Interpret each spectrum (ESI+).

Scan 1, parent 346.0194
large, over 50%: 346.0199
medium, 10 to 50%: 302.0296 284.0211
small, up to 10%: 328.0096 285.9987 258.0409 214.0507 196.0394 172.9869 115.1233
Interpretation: Likely metal adduct ion. Elutes at 0.5 min.

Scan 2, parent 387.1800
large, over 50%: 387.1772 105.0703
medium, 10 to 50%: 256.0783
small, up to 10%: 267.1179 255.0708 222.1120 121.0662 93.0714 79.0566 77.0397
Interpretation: Fragments with one fitting formula: 105.0703 C8H9+. Candidate ion formulas, none certain: C20H24FN4O3+ (86% of fragment height). Elutes at 0.6 min.

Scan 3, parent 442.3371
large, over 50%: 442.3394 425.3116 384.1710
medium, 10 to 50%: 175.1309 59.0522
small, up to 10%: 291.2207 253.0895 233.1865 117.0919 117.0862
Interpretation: Precursor loses NH3 to 425.3116. [M+NH4]+ of C21H44O8; probably PPG (7), CC(O)COC(C)COC(C)COC(C)COC(C)COC(C)COC(C)CO or a near isomer. A better scan would help confirm this. Elutes at 0.6 min.
Ranked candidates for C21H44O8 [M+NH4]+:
PPG (7), CC(O)COC(C)COC(C)COC(C)COC(C)COC(C)COC(C)CO 37%
CC(O)COCC(C)OCC(C)OCC(C)OCC(C)OCC(C)OCC(C)O 6%
OCCCOCCCOCCCOCCCOCCCOCCCOCCCO 5%
not listed 52%

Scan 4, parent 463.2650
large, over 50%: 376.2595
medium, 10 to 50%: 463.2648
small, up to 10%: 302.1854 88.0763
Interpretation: The ion is C21H44KO8+. This ion alone may not settle the call. Elutes at 0.6 min.

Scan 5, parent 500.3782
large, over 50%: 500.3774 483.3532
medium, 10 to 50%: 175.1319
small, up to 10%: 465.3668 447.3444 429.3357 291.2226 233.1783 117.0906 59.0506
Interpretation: Precursor loses NH3 to 483.3532. [M+NH4]+ of C24H50O9; a weak lead is PPG (8), CC(O)COC(C)COC(C)COC(C)COC(C)COC(C)COC(C)COC(C)CO or something close to it. Likely class: Organooxygen compounds. A better scan would help confirm this. Elutes at 0.6 min.
Ranked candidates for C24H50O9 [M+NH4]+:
PPG (8), CC(O)COC(C)COC(C)COC(C)COC(C)COC(C)COC(C)COC(C)CO 23%
not listed 77%

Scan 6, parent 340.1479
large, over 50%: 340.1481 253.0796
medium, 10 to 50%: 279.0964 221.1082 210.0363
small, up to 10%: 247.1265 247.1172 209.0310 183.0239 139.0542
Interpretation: [M+H]+ of C19H21N3OS; best candidate, uncertain: Quetiapine Hydroxy Impurity, OCCN1CCN(C2=Nc3ccccc3Sc3ccccc32)CC1. Likely class: Benzothiazepines. Elutes at 0.6 min.
Ranked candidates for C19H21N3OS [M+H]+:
Quetiapine Hydroxy Impurity, OCCN1CCN(C2=Nc3ccccc3Sc3ccccc32)CC1 68%
[CH2-][S+]1C2=C(C=C=C2)C(N2CCN(CCO)CC2)=Nc2ccccc21 (in silico) 3%
not listed 29%

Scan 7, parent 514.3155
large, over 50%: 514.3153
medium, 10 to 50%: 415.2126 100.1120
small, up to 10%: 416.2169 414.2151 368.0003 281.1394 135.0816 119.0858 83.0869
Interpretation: Fragments with one fitting formula: 135.0816 C9H11O+, 119.0858 C9H11+, 100.1120 C6H14N+. Elutes at 0.7 min.

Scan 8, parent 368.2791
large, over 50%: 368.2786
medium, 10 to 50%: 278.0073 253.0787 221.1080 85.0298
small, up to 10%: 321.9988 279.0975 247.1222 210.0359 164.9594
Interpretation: Ion formula probably C21H38NO4+. Elutes at 0.7 min.

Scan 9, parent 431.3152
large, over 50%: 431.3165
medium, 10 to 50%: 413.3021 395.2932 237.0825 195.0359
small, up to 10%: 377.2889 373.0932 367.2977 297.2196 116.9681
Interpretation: Ion formula probably C27H43O4+. A better scan would help confirm this. Elutes at 0.8 min.

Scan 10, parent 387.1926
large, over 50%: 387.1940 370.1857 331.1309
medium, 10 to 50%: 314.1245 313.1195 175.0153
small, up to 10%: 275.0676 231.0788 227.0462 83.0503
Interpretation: Precursor loses C4H8 to 331.1309. Fragments with one fitting formula: 83.0503 C5H7O+. Elutes at 0.8 min.

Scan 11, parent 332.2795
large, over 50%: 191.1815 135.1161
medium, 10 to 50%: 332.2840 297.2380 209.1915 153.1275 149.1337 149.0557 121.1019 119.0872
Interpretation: Ion formula probably C18H38NO4+. The call may need more than this one scan. Elutes at 0.8 min.

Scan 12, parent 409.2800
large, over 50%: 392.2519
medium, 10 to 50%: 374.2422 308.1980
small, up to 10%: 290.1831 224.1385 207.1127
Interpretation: Ion formula probably C21H37N4O4+. Elutes at 0.8 min.

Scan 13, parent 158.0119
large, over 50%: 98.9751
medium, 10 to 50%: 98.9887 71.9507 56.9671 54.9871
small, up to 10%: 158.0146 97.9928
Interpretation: Likely inorganic or metal-containing ion. Elutes at 0.9 min.

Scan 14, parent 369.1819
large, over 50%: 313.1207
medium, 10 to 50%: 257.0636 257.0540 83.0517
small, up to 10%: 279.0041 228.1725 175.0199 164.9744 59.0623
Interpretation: Precursor loses C4H8 to 313.1207. Candidate ion formulas, none certain: C19H30O5P+ (47% of fragment height). Elutes at 0.9 min.

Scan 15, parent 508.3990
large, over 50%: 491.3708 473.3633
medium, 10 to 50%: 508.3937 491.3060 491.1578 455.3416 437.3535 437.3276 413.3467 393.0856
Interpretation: Precursor loses H2O + NH3 to 473.3633. Ion formula probably C30H54NO5+. Elutes at 0.9 min.

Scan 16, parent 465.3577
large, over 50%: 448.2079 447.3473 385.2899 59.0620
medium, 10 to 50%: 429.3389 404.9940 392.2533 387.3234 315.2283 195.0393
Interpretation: Precursor loses H2O to 447.3473, 2 H2O to 429.3389. Elutes at 0.9 min.

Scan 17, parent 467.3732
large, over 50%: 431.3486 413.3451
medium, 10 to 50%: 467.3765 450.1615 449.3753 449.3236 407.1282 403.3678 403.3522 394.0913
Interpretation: Precursor loses 3 H2O to 413.3451. Ion formula probably C28H51O5+. A better scan would help confirm this. Some main peaks are unassigned, so the spectrum may be mixed. Elutes at 0.9 min.

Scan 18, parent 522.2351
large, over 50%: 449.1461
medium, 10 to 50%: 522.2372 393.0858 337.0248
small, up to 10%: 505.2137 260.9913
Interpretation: Candidate ion formulas, none certain: C23H40NO10S+ (100% of fragment height). Elutes at 0.9 min.

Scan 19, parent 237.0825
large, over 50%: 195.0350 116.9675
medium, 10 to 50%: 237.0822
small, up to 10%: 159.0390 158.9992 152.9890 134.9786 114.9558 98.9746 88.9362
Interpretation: Reads as calcium adduct ion (CaC8H21O3S+). Elutes at 1.0 min.

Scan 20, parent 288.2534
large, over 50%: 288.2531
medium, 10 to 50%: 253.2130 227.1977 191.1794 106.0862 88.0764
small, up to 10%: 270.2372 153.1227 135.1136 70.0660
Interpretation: Ion formula probably C16H34NO3+. A better scan would help confirm this. Elutes at 1.0 min.

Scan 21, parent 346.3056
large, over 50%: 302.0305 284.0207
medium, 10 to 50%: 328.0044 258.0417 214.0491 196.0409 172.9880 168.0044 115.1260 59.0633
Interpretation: Not annotated. Elutes at 1.0 min.

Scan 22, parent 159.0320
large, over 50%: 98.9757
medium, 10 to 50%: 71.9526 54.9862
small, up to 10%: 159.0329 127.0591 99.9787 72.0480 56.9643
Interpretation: Likely inorganic or metal-containing ion. Elutes at 1.0 min.

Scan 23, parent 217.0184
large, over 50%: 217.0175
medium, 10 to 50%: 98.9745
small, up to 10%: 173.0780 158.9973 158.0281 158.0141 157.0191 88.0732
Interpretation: Reads as iron adduct ion (FeC10H11NO+). Elutes at 1.0 min.

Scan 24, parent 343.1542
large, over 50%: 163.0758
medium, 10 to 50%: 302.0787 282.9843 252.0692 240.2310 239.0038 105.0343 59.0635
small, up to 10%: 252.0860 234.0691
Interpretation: [M+H]+ of C20H22O5; best candidate, uncertain: Di(propylene glycol) dibenzoate, CC(COCC(C)OC(=O)c1ccccc1)OC(=O)c1ccccc1. Likely class: Benzene and substituted derivatives. A better scan would help confirm this. Elutes at 1.0 min.
Ranked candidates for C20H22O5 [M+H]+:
Di(propylene glycol) dibenzoate, CC(COCC(C)OC(=O)c1ccccc1)OC(=O)c1ccccc1 57%
2-(2-benzoyloxypropoxy)propyl benzoate, CC(COC(=O)c1ccccc1)OCC(C)OC(=O)c1ccccc1 10%
3-(3-benzoyloxypropoxy)propyl benzoate, O=C(OCCCOCCCOC(=O)c1ccccc1)c1ccccc1 9%
2-(1-benzoyloxypropan-2-yloxy)propyl benzoate, CC(COC(=O)c1ccccc1)OC(C)COC(=O)c1ccccc1 8%
not listed 16%

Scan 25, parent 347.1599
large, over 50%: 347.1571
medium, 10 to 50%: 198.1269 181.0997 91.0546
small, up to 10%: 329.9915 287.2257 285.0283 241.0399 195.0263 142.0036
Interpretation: Fragments with one fitting formula: 91.0546 C7H7+. Elutes at 1.0 min.

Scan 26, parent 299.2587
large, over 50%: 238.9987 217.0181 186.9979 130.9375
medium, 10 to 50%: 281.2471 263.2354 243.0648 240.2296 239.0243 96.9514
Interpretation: Ion formula probably C18H35O3+. Some main peaks are unassigned, so the spectrum may be mixed. Elutes at 1.1 min.

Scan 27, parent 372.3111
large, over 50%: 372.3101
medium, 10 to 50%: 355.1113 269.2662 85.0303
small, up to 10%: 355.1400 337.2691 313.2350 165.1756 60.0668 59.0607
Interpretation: Ion formula probably C21H42NO4+. A better scan would help confirm this. Elutes at 1.1 min.

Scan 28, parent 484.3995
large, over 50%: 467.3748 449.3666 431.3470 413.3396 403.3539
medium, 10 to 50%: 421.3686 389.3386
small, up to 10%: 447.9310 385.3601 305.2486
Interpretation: Precursor loses NH3 to 467.3748, H2O + NH3 to 449.3666. Ion formula probably C28H54NO5+. This ion alone may not settle the call. Elutes at 1.1 min.

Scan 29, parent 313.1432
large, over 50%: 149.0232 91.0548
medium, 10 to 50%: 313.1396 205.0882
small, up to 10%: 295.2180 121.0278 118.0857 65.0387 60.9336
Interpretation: [M+H]+ of C19H20O4; probably Benzyl butyl phthalate, CCCCOC(=O)c1ccccc1C(=O)OCc1ccccc1 or a near isomer. Likely class: Benzene and substituted derivatives. Elutes at 1.1 min.
Ranked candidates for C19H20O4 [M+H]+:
Benzyl butyl phthalate, CCCCOC(=O)c1ccccc1C(=O)OCc1ccccc1 45%
not listed 55%

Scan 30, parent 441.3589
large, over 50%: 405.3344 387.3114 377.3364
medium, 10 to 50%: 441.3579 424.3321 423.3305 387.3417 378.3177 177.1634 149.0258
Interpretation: Ion formula probably C26H49O5+. A better scan would help confirm this. Elutes at 1.1 min.

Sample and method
Organism: Homo sapiens
Run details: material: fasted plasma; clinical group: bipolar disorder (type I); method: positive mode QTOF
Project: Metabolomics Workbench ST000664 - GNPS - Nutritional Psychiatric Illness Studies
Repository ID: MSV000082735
